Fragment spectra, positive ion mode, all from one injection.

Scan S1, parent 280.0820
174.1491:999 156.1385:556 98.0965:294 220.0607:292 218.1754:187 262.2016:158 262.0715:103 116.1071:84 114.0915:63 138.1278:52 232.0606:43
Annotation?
Neutral losses: H2O to 262.0715, C2H4O2 to 220.0607. Retention time: 1.2 min.

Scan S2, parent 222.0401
222.0401:999[C10H8NO5+ precursor] 194.0450:734[C9H8NO4+ (loss of CO)] 204.1030:50 163.0393:36[C9H7O3+ (loss of CHNO2)]
Best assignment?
Ion formula probably C10H8NO5+. Confidence 0.60. Retention time: 1.2 min.
Structure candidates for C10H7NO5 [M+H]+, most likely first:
O=C(O)c1nc2cc3c(cc2o1)OCCO3, p=5%
6,7-dihydroxy-4-oxo-1H-quinoline-2-carboxylic acid, O=C(O)c1cc(=O)c2cc(O)c(O)cc2[nH]1, p=5%
not listed, p=90%

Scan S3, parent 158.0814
158.0815:999[C7H12NO3+ precursor] 112.0758:477[C6H10NO+ (loss of CH2O2)] 125.0026:211 106.9921:164 97.0078:107 84.0810:71[C5H10N+ (loss of C2H2O3)] 76.0761:64[C3H10NO+ (loss of C4H2O2)] 98.0965:45 98.0602:39[C5H8NO+ (loss of C2H4O2)] 116.1071:38 140.0704:37[C7H10NO2+ (loss of H2O)] 114.0914:35[C6H12NO+ (loss of CO2)] 78.9973:34 114.0551:34[C5H8NO2+ (loss of C2H4O)] 130.0864:33[C6H12NO2+ (loss of CO)] 102.0914:31[C5H12NO+ (loss of C2O2)] 96.0808:25[C6H10N+ (loss of CH2O3)] 95.0856:23 83.0858:20[C6H11+ (loss of CHNO3)]
Which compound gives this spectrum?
Ion C7H12NO3+, likely [M+H]+ of C7H11NO3; structure open. Confidence 0.88. Retention time: 1.3 min.
Structure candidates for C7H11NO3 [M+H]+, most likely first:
N-acetylproline, CC(=O)N1CCCC1C(=O)O, p=33%
not listed, p=67%

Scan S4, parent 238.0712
238.0715:999[C11H12NO5+ precursor] 192.0657:599[C10H10NO3+ (loss of CH2O2)] 177.0422:364[C9H7NO3+•] 223.0476:88[C10H9NO5+•] 114.0917:73 160.0397:58[C9H6NO2+ (loss of C2H6O3)] 220.0824:58 102.0915:55 176.1104:48 148.0789:47 220.1004:41 118.9984:39[C3H3O5+ (loss of C8H9N)] 187.1028:33 178.0871:32 192.1028:30 223.0843:29 178.0500:24[C9H8NO3+ (loss of C2H4O2)]
What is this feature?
Ion C11H12NO5+, likely [M+H]+ of C11H11NO5; structure open. Confidence 0.81. Retention time: 1.5 min.

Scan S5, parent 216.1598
216.1593:999[C11H22NO3+ precursor] 154.1229:795[C9H16NO+ (loss of C2H6O2)] 117.1024:658 181.0860:358 158.1180:283[C8H16NO2+ (loss of C3H6O)] 112.0760:280[C6H10NO+ (loss of C5H12O2)] 134.1178:204[C6H16NO2+ (loss of C5H6O)] 141.0547:176 199.0960:160 139.0753:115[C8H11O2+ (loss of C3H11NO)] 116.0708:115[C5H10NO2+ (loss of C6H12O)] 100.0758:110[C5H10NO+ (loss of C6H12O2)] 163.0756:87 95.0491:82[C6H7O+ (loss of C5H15NO2)] 198.0760:78 198.1488:74[C11H20NO2+ (loss of H2O)] 135.0799:68[C9H11O+ (loss of C2H11NO2)] 93.0697:67[C7H9+ (loss of C4H13NO3)] 181.1219:63[C11H17O2+ (loss of H2O + NH3)] 121.0646:62[C8H9O+ (loss of C3H13NO2)] 110.0598:59[C6H8NO+ (loss of C5H14O2)] 97.0648:55[C6H9O+ (loss of C5H13NO2)] 170.0808:55 84.0444:54[C4H6NO+ (loss of C7H16O2)] 142.0862:53[C7H12NO2+ (loss of C4H10O)] 153.0912:52[C9H13O2+ (loss of C2H9NO)] 96.0807:47[C6H10N+ (loss of C5H12O3)] 114.0913:47[C6H12NO+ (loss of C5H10O2)]
What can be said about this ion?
Ion C11H22NO3+, likely [M+H]+ of C11H21NO3; structure open. Confidence 0.85. Retention time: 1.7 min.

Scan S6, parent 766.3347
75.0444:999[C3H7O2+] 293.1233:452[C12H21O8+] 85.0286:238[C4H5O2+] 129.0548:231[C6H9O3+] 111.0441:161[C6H7O2+] 239.0918:129[C12H15O5+] 257.1021:126[C12H17O6+] 183.0652:122[C9H11O4+] 147.0655:111[C6H11O4+] 101.0599:108[C5H9O2+] 83.0495:107[C5H7O+] 275.1125:86[C12H19O7+]
Identity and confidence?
Ion C30H56NO21+, likely [M+NH4]+ of C30H52O21; structure open. Class: Organooxygen compounds. This ion alone may not settle the call. Confidence 0.89. Retention time: 1.9 min.

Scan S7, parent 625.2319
625.2322:999[C24H42NaO17+ precursor] 479.1737:331[C18H32NaO13+ (loss of C6H10O4)] 333.1162:178[C12H22NaO9+] 375.1264:50[C14H24NaO10+] 521.1844:26[C20H34NaO14+ (loss of C4H8O3)] 229.0684:22[C8H14NaO6+] 187.0571:20[C6H12NaO5+]
Annotation?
[M+Na]+ of C24H42O17; a weak lead is CC1OC(OC2C(OC3C(OC4C(O)OC(C)C(O)C4O)OC(C)C(O)C3O)OC(C)C(O)C2O)C(O)C(O)C1O or something close to it. Class: Organooxygen compounds. Confidence 0.52. Retention time: 1.9 min.

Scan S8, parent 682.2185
682.2188:999[C26H37N5NaO15+ precursor] 277.0801:108[C11H14N2NaO5+] 263.0641:100[C10H12N2NaO5+] 152.0321:95[C5H7NNaO3+] 424.1325:85 281.0752:78[C10H14N2NaO6+] 335.1218:71[C14H20N2NaO6+] 379.1110:70 553.1755:67[C21H30N4NaO12+ (loss of C5H7NO3)] 295.0901:64[C11H16N2NaO6+] 250.0691:51[C10H13NNaO5+] 166.0478:47[C6H9NNaO3+] 192.0635:46[C8H11NNaO3+] 267.0949:46[C10H16N2NaO5+] 396.1376:41 313.1019:39 219.0742:38[C9H12N2NaO3+] 233.0904:32[C10H14N2NaO3+] 593.2063:32[C24H34N4NaO12+ (loss of C2H3NO3)] 637.1937:31 303.0955:31[C13H16N2NaO5+] 275.1006:30[C12H16N2NaO4+] 464.1681:29 317.1105:28[C14H18N2NaO5+] 410.1165:27 406.1239:24 525.1819:23 664.2079:22[C26H35N5NaO14+ (loss of H2O)]
Best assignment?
Ion C26H37N5NaO15+, likely [M+Na]+ of C26H37N5O15; structure open. This ion alone may not settle the call. Confidence 0.80. Retention time: 1.9 min.

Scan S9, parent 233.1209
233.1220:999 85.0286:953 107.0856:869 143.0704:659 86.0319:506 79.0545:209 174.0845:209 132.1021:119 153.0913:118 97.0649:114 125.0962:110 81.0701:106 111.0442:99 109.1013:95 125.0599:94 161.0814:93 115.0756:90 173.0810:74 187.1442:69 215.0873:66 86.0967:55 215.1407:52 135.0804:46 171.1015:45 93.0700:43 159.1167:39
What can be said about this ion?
Fragments with one fitting formula: 143.0704 C7H11O3+, 125.0962 C8H13O+, 115.0756 C6H11O2+, 109.1013 C8H13+, 97.0649 C6H9O+, 85.0286 C4H5O2+, 81.0701 C6H9+. Retention time: 1.9 min.

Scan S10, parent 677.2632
168.0657:999[C8H10NO3+] 130.0500:977[C5H8NO3+] 241.0821:970[C10H13N2O5+] 144.0657:967[C6H10NO3+] 84.0446:711[C4H6NO+] 642.2269:647[C26H36N5O14+ (loss of H2O + NH3)] 182.0814:619[C9H12NO3+] 150.0551:579[C8H8NO2+] 259.0927:559[C10H15N2O6+] 196.0606:557[C9H10NO4+] 147.0766:483[C5H11N2O3+] 213.0872:456[C9H13N2O4+] 255.0978:450[C11H15N2O5+] 614.2310:450[C25H36N5O13+ (loss of CH5NO2)] 102.0551:342[C4H8NO2+] 195.0766:331[C9H11N2O3+] 660.2363:311[C26H38N5O15+ (loss of NH3)] 273.1085:254[C11H17N2O6+] 210.0763:253[C10H12NO4+] 596.2194:241[C25H34N5O12+ (loss of CH7NO3)] 122.0601:239[C7H8NO+] 161.0921:216[C6H13N2O3+] 342.1303:208[C14H20N3O7+] 227.1031:202[C10H15N2O4+] 628.2097:181[C25H34N5O14+ (loss of CH7NO)] 356.1452:178[C15H22N3O7+] 325.1039:157 402.1518:149[C16H24N3O9+]
What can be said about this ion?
Ion formula probably C26H41N6O15+. Confidence 0.55. Retention time: 2.1 min.

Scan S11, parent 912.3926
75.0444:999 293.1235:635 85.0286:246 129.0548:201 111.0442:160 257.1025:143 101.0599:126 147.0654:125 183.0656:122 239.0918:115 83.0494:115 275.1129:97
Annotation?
Fragments with one fitting formula: 147.0654 C6H11O4+, 129.0548 C6H9O3+, 111.0442 C6H7O2+, 101.0599 C5H9O2+, 85.0286 C4H5O2+, 83.0494 C5H7O+, 75.0444 C3H7O2+. Retention time: 2.2 min.

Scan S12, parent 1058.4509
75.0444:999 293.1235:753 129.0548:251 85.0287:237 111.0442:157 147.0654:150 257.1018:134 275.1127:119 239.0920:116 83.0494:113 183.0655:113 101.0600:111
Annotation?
Fragments with one fitting formula: 147.0654 C6H11O4+, 129.0548 C6H9O3+, 111.0442 C6H7O2+, 101.0600 C5H9O2+, 85.0287 C4H5O2+, 83.0494 C5H7O+, 75.0444 C3H7O2+. Retention time: 2.7 min.

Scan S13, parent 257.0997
257.0998:999[C10H18NaO6+ precursor] 211.1809:117 111.0807:46[C7H11O+ (loss of C3H7NaO5)] 109.0649:37[C7H9O+ (loss of C3H9NaO5)] 221.1172:34 99.0442:31[C5H7O2+ (loss of C5H11NaO4)] 123.0808:28[C8H11O+ (loss of C2H7NaO5)] 239.1291:28 97.0650:27[C6H9O+ (loss of C4H9NaO5)] 107.0857:25[C8H11+ (loss of C2H7NaO6)] 125.0602:23[C7H9O2+ (loss of C3H9NaO4)] 179.1066:23 135.0806:22[C9H11O+ (loss of CH7NaO5)] 95.0491:20[C6H7O+ (loss of C4H11NaO5)] 161.0966:20 165.0913:20[C10H13O2+ (loss of H5NaO4)] 133.1016:20 127.0755:19[C7H11O2+ (loss of C3H7NaO4)] 95.0858:18[C7H11+ (loss of C3H7NaO6)] 221.1520:18 85.0650:18[C5H9O+ (loss of C5H9NaO5)] 151.0755:18[C9H11O2+ (loss of CH7NaO4)] 163.1123:17 193.0863:16 93.0703:16[C7H9+ (loss of C3H9NaO6)] 181.0865:16[C10H13O3+ (loss of H5NaO3)] 193.1233:16 139.0760:16[C8H11O2+ (loss of C2H7NaO4)]
Which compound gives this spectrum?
The ion is C10H18NaO6+. This ion alone may not settle the call. Confidence 0.98. Retention time: 3.4 min.

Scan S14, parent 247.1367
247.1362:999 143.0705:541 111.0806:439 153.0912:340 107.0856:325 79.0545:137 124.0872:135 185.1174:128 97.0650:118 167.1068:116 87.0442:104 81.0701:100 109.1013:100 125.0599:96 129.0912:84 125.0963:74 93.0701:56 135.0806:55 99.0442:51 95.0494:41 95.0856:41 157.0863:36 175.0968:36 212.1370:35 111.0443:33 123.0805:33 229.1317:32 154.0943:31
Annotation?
Candidate ion formulas, none certain: C12H23O3S+ 0.44. Fragments with one fitting formula: 157.0863 C8H13O3+, 143.0705 C7H11O3+, 129.0912 C7H13O2+, 125.0963 C8H13O+, 111.0806 C7H11O+, 109.1013 C8H13+, 99.0442 C5H7O2+, 97.0650 C6H9O+, 95.0856 C7H11+, 87.0442 C4H7O2+, 81.0701 C6H9+. Retention time: 3.5 min.

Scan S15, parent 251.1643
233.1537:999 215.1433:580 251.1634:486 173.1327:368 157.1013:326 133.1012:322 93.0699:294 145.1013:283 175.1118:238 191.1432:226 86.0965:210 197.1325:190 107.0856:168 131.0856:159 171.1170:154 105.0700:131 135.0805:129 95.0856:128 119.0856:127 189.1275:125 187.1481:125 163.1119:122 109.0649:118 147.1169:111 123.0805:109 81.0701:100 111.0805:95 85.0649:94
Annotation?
Neutral losses: H2O to 233.1537, 2 H2O to 215.1433, 3 H2O to 197.1325, C2H4O2 to 191.1432. Fragments with one fitting formula: 173.1327 C13H17+, 163.1119 C11H15O+, 147.1169 C11H15+, 145.1013 C11H13+, 135.0805 C9H11O+, 133.1012 C10H13+, 131.0856 C10H11+, 123.0805 C8H11O+, 119.0856 C9H11+, 111.0805 C7H11O+, 109.0649 C7H9O+, 107.0856 C8H11+, 105.0700 C8H9+, 95.0856 C7H11+, 93.0699 C7H9+, 86.0965 C5H12N+, 85.0649 C5H9O+, 81.0701 C6H9+. Possible markers: 86.0965 (leucine or isoleucine immonium). Retention time: 4.3 min.

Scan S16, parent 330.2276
267.1594:999[C15H23O4+ (loss of C2H9NO)] 249.1490:894[C15H21O3+ (loss of C2H11NO2)] 231.1382:488[C15H19O2+ (loss of C2H13NO3)] 295.1179:422 295.1542:265 135.0806:245[C9H11O+ (loss of C8H21NO4)] 277.1438:232 313.1281:231 109.0647:203[C7H9O+] 277.1078:201 99.0441:188[C5H7O2+] 249.1125:179 267.1233:176 189.1273:175 95.0493:152[C6H7O+] 107.0857:137[C8H11+] 191.1067:130 123.0809:124[C8H11O+] 171.1173:122[C13H15+ (loss of C4H17NO5)] 149.0962:121[C10H13O+ (loss of C7H19NO4)] 213.1288:120 207.1015:120 173.0956:114[C12H13O+ (loss of C5H19NO4)] 207.1382:110 179.1066:104[C11H15O2+ (loss of C6H17NO3)] 151.1120:104[C10H15O+ (loss of C7H17NO4)] 167.1068:103[C10H15O2+ (loss of C7H17NO3)] 133.1015:103[C10H13+ (loss of C7H19NO5)]
Annotation?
Ion C17H32NO5+, likely [M+NH4]+ of C17H28O5; structure open. Confidence 0.78. Retention time: 4.4 min.

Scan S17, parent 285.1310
285.1306:999[C12H22NaO6+ precursor] 155.1068:346[C9H15O2+ (loss of C3H7NaO4)] 139.1118:158[C9H15O+ (loss of C3H7NaO5)] 97.0649:131[C6H9O+ (loss of C6H13NaO5)] 147.1169:73[C11H15+ (loss of CH7NaO6)] 95.0856:72[C7H11+ (loss of C5H11NaO6)] 99.0441:67[C5H7O2+ (loss of C7H15NaO4)] 83.0494:66[C5H7O+] 137.0963:66[C9H13O+ (loss of C3H9NaO5)] 109.0649:62[C7H9O+ (loss of C5H13NaO5)] 107.0856:58[C8H11+ (loss of C4H11NaO6)] 145.1013:56[C11H13+ (loss of CH9NaO6)] 93.0700:55[C7H9+ (loss of C5H13NaO6)] 127.0754:53[C7H11O2+ (loss of C5H11NaO4)] 149.0964:52[C10H13O+ (loss of C2H9NaO5)] 121.1012:51 133.1012:49[C10H13+ (loss of C2H9NaO6)] 119.0856:45[C9H11+ (loss of C3H11NaO6)] 123.0805:45[C8H11O+ (loss of C4H11NaO5)] 95.0492:43[C6H7O+ (loss of C6H15NaO5)] 249.1507:39 109.1014:35[C8H13+ (loss of C4H9NaO6)] 125.0962:35[C8H13O+ (loss of C4H9NaO5)] 111.0805:34[C7H11O+ (loss of C5H11NaO5)] 197.0996:33 105.0700:33[C8H9+ (loss of C4H13NaO6)] 85.0650:32[C5H9O+] 135.1168:31[C10H15+ (loss of C2H7NaO6)]
Best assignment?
Likely the lipid MG 9:1;O2 (C12H22O6, [M+Na]+). This ion alone may not settle the call. Confidence 0.73. Retention time: 5.1 min.

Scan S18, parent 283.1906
99.0441:999[C5H7O2+ (loss of C11H20O2)] 265.1810:793[C16H25O3+ (loss of H2O)] 283.1914:729[C16H27O4+ precursor] 265.1448:382 189.1275:369[C13H17O+ (loss of C3H10O3)] 165.0912:310[C10H13O2+ (loss of C6H14O2)] 183.1019:308[C10H15O3+ (loss of C6H12O)] 247.1340:288 229.1588:258[C16H21O+ (loss of 3 H2O)] 93.0699:257[C7H9+ (loss of C9H18O4)] 205.1586:247[C14H21O+ (loss of C2H6O3)] 123.0805:244[C8H11O+ (loss of C8H16O3)] 109.0649:227[C7H9O+ (loss of C9H18O3)] 149.0963:226[C10H13O+ (loss of C6H14O3)] 205.1225:220[C13H17O2+ (loss of C3H10O2)] 247.1704:219[C16H23O2+ (loss of 2 H2O)] 171.1168:212[C13H15+ (loss of C3H12O4)] 107.0855:212[C8H11+ (loss of C8H16O4)] 121.1012:210 145.1013:202[C11H13+ (loss of C5H14O4)] 223.1328:189[C13H19O3+ (loss of C3H8O)] 95.0856:184[C7H11+ (loss of C9H16O4)] 173.0963:184 187.1119:179[C13H15O+ (loss of C3H12O3)] 137.0961:178[C9H13O+ (loss of C7H14O3)] 135.0806:177[C9H11O+ (loss of C7H16O3)] 207.1016:172 159.1171:169
Annotation?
Ion C16H27O4+, likely [M+H]+ of C16H26O4; structure open. Confidence 0.86. Retention time: 5.2 min.

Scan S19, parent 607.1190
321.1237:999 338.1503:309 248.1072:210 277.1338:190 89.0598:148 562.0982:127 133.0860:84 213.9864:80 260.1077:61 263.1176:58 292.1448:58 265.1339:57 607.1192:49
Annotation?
Candidate ion formulas, none certain: C21H27N4O15S+ 0.17. Neutral losses: CH3NO to 562.0982. Fragments with one fitting formula: 133.0860 C6H13O3+, 89.0598 C4H9O2+. Retention time: 5.4 min.

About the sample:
Source given for the study: environmental samples
Mass spectrometer: Q Exactive
Study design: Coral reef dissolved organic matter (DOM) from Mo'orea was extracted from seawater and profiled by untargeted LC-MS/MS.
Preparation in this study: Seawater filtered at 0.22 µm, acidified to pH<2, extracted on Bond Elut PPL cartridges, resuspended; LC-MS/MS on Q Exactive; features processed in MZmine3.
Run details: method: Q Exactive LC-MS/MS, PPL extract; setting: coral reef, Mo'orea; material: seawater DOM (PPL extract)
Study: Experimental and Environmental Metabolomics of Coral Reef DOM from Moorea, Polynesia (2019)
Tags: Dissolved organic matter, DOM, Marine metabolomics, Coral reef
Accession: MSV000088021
